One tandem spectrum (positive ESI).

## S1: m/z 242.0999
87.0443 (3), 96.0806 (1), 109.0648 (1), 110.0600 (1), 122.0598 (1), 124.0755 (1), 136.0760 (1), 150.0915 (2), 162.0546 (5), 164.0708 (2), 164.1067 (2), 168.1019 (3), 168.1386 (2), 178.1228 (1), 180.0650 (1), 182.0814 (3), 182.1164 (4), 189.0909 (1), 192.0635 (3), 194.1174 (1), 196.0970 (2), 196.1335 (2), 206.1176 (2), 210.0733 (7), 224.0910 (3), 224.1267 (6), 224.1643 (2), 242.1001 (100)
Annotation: Ion formula probably C9H17NNaO5+. A better scan would help confirm this. RT = 1.2 min

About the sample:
Source given for the study: environmental samples
Extract: PPL solid-phase extraction
Material: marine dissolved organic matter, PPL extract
Method: laboratory 1
Dataset: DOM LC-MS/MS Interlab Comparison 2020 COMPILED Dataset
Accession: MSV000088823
